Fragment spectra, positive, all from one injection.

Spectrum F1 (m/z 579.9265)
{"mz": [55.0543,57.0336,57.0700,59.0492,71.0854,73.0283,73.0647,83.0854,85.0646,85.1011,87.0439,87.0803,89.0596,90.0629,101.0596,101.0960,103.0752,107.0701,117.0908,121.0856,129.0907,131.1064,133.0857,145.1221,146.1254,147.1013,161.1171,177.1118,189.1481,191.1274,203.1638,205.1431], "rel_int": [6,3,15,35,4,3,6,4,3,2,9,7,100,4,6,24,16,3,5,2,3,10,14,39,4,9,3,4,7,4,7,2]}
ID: Small ions: 89.0596 C4H9O2+, 87.0439 C4H7O2+, 59.0492 C3H7O+, 57.0700 C4H9+, 55.0543 C4H7+. Formula: undetermined. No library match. Retention time: 19.9 min.

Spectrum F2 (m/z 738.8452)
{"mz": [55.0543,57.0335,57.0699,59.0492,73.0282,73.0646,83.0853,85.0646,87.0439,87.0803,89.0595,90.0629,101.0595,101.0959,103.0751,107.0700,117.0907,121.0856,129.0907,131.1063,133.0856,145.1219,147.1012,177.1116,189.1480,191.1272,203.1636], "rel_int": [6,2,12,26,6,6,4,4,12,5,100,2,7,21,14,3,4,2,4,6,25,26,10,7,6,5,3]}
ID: Small ions: 89.0595 C4H9O2+, 87.0439 C4H7O2+, 73.0282 C3H5O2+, 59.0492 C3H7O+, 57.0699 C4H9+, 55.0543 C4H7+. Formula: undetermined. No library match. Retention time: 19.9 min.

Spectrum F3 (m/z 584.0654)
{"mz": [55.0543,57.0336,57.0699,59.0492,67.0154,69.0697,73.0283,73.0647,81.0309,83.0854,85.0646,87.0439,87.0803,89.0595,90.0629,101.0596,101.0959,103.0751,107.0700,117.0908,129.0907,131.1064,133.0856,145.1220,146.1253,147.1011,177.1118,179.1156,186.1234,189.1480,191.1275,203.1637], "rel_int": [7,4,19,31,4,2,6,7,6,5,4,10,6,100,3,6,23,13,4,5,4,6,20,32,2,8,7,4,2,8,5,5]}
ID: Small ions: 89.0595 C4H9O2+, 87.0439 C4H7O2+, 73.0283 C3H5O2+, 59.0492 C3H7O+, 57.0699 C4H9+, 55.0543 C4H7+. Candidate ion formulas, none certain: C21H23NNaO15S+, score 0.23. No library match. Retention time: 19.9 min.

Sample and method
Instrument: Q Exactive HF
Method: LC-HRMS Q Exactive HF, positive mode
Setting: river, Luxembourg monitoring
Extract: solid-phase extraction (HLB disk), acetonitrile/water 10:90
Material: river surface water
Study: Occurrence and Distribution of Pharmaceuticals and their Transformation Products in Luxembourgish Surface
